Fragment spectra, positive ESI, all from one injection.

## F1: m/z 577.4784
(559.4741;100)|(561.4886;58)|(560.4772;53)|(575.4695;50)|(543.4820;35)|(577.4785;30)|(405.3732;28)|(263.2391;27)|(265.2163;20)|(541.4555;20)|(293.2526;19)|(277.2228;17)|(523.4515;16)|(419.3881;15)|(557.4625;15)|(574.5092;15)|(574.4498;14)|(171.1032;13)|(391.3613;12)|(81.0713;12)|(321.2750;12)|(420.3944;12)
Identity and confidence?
Losses from the precursor: 3 H2O to 523.4515. Small ions: 171.1032 C9H15O3+, 81.0713 C6H9+. Formula candidates: C31H65N2O7+ (66% of fragment height). RT = 6.1 min

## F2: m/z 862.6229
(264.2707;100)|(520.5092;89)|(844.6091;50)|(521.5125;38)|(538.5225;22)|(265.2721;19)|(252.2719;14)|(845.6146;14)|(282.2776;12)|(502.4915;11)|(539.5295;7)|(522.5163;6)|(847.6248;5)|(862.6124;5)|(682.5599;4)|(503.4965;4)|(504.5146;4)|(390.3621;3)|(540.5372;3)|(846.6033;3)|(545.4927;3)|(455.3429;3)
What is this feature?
A weak lead: Hex2Cer 34:1;O2, C46H87NO13, [M+H]+. RT = 6.1 min.
Annotated peaks: 538.5225: C34H68NO3+ | 520.5092: C34H66NO2+ | 264.2707: C18H34N+

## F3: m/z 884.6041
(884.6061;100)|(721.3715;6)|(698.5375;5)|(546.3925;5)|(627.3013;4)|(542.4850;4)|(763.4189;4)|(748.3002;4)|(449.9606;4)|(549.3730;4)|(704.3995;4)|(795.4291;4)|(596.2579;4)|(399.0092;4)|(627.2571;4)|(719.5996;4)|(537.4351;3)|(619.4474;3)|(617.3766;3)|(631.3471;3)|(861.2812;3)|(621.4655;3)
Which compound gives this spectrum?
Tentative composition C46H87NNaO13+. A better scan would help confirm this. RT = 6.1 min

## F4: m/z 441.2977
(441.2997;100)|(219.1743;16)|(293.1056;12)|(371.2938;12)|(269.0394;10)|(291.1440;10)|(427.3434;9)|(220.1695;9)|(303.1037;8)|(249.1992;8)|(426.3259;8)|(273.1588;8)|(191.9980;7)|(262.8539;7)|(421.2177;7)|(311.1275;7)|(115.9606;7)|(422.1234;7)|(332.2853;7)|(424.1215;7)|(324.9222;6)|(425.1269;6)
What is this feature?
Tentative composition C26H42NaO4+. This ion alone may not settle the call. RT = 6.2 min

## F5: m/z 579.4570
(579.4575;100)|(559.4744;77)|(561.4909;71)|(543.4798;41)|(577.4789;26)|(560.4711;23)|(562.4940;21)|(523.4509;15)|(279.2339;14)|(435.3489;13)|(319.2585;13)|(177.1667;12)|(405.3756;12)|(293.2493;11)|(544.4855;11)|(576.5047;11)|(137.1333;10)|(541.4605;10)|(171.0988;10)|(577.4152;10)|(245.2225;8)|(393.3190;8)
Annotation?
Small ions: 137.1333 C10H17+. RT = 6.2 min

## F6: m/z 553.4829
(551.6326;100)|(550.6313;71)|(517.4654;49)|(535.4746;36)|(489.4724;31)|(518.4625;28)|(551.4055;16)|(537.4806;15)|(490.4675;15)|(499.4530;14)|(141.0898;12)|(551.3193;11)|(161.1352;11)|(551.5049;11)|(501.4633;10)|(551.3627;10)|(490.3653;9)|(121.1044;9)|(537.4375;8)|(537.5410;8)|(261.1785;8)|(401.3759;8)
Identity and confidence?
Tentative composition C34H65O5+. Much of the strong signal is not assigned to this ion. RT = 6.3 min

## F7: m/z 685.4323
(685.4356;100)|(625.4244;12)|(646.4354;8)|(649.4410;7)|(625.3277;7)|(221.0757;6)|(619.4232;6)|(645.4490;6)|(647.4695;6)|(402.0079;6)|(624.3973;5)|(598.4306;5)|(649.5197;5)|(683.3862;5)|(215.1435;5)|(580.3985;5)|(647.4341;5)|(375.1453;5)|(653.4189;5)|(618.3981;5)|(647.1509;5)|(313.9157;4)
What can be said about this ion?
Tentative composition C42H63NaO4P+. This ion alone may not settle the call. RT = 6.3 min

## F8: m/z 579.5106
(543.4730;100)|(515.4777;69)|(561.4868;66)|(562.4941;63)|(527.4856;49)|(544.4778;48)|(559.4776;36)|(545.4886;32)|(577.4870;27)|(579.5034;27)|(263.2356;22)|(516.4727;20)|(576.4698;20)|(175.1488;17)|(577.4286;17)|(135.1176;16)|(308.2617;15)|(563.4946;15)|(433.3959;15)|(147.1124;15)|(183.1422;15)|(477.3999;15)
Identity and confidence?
Small ions: 135.1176 C10H15+. RT = 6.3 min

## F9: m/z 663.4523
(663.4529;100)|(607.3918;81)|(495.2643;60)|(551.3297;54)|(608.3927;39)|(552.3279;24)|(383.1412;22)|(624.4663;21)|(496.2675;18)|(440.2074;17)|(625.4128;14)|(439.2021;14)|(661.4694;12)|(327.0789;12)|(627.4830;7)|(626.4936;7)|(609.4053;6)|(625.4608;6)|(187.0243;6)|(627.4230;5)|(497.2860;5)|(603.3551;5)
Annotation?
Ion formula C42H64O4P+; adduct and structure open. A better scan would help confirm this. RT = 6.4 min

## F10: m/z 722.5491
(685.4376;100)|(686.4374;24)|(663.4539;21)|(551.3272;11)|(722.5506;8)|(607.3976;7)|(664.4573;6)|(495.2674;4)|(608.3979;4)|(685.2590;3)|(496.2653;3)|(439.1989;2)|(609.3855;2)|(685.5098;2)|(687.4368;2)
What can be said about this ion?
Tentative composition C40H77NNaO8+. This ion alone may not settle the call. Much of the strong signal is not assigned to this ion. RT = 6.4 min

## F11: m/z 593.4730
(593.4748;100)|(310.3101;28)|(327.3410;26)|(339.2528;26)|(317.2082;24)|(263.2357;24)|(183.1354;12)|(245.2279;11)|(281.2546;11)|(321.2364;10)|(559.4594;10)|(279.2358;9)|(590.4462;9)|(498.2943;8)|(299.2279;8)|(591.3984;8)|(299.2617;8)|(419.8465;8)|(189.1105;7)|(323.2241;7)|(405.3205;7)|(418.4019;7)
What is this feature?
Unassigned. RT = 6.4 min

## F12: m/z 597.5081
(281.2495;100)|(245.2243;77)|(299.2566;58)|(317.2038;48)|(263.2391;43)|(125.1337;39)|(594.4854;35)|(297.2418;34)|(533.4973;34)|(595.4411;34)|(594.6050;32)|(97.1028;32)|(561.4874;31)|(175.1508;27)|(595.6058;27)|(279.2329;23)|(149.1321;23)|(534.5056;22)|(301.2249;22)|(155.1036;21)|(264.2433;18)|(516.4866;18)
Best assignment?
Tentative composition C36H69O6+. RT = 6.5 min

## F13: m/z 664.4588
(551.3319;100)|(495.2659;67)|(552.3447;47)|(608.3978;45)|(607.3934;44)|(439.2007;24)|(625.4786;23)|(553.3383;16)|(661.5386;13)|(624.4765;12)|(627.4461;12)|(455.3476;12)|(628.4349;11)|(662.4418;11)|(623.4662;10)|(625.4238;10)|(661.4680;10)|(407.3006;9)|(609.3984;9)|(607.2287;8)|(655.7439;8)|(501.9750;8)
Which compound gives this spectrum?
Tentatively Tris(2,4-di-tert-butylphenyl)phosphate, CC(C)(C)c1ccc(OP(=O)(Oc2ccc(C(C)(C)C)cc2C(C)(C)C)Oc2ccc(C(C)(C)C)cc2C(C)(C)C)c(C(C)(C)C)c1 or a related isomer (C42H63O4P, [M+H]+). The selected precursor is its M+1 isotope peak. RT = 6.5 min

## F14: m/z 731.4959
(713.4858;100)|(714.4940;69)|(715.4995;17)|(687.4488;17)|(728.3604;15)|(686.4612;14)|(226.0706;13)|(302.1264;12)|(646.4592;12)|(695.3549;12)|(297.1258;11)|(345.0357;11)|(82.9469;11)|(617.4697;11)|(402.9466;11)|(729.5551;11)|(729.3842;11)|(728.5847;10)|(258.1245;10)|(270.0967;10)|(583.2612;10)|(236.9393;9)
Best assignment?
Losses from the precursor: H2O to 713.4858. Formula candidates: C40H67N4O8+ (71% of fragment height). RT = 6.6 min

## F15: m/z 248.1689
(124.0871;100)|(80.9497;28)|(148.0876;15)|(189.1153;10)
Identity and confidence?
Tentative composition C12H19N6+. The selected precursor is its M+1 isotope peak. RT = 6.7 min

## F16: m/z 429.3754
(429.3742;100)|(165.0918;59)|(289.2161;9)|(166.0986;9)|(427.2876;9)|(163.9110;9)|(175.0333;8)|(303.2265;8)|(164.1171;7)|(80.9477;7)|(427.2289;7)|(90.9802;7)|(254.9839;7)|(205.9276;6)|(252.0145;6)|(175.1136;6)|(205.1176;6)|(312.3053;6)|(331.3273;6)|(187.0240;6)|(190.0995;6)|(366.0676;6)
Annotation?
Ion formula C29H49O2+; adduct and structure open. A better scan would help confirm this. RT = 7.0 min

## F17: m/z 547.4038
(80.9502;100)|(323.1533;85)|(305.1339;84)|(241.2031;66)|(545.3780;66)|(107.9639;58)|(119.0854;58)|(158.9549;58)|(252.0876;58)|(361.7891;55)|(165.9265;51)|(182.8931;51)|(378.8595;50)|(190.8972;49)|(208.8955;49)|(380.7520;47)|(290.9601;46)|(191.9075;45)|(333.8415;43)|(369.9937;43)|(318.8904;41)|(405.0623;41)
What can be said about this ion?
Tentative composition C33H55O6+. A better scan would help confirm this. Much of the strong signal is not assigned to this ion. RT = 7.2 min

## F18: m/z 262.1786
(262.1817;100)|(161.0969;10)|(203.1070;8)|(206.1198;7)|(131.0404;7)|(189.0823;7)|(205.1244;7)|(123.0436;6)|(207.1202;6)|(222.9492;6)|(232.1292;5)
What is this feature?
Tentative composition C16H24NO2+. A better scan would help confirm this. RT = 7.5 min.
Annotated peaks: 262.1817: precursor | 206.1198: C12H16NO2+ (C4H8 lost) | 205.1244: C13H17O2+ (C3H7N lost) | 203.1070: C13H15O2+ (C3H9N lost) | 161.0969: C11H13O+ | 123.0436: C7H7O2+

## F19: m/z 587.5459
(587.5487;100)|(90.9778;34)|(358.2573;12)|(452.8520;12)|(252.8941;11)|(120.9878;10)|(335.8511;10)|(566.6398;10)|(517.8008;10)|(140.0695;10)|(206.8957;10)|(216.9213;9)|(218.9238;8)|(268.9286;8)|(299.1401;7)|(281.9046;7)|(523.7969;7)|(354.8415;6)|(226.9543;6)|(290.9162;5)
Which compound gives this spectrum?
Tentative composition C36H72N2NaO2+. This ion alone may not settle the call. RT = 7.5 min

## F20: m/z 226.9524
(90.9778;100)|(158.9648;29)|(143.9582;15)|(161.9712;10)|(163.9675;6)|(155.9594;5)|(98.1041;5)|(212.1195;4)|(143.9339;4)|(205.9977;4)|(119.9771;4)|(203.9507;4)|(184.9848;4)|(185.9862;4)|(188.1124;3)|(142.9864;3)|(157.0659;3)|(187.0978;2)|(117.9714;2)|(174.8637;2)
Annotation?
Likely salt cluster ion: C3HO4F3Na3+. RT = 7.5 min

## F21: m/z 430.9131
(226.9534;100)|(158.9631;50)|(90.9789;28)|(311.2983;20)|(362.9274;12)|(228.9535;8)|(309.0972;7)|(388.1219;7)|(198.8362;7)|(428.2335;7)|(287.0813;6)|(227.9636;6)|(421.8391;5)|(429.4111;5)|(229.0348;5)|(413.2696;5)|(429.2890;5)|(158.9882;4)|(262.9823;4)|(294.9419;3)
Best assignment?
Reads as inorganic or metal-containing ion. RT = 7.5 min

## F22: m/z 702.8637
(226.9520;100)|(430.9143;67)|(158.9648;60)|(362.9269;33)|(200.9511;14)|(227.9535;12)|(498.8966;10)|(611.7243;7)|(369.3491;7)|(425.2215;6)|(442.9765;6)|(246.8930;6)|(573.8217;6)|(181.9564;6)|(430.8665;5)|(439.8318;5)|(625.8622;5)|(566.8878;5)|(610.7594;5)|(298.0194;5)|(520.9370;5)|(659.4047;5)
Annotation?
Likely salt cluster ion: C10H6O16F6Na9+. RT = 7.5 min

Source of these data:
Sample origin: Homo sapiens
Instrument: maXis
Study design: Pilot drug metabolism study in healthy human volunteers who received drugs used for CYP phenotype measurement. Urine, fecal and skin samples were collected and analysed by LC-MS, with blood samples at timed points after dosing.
Title: DrugMetabolism
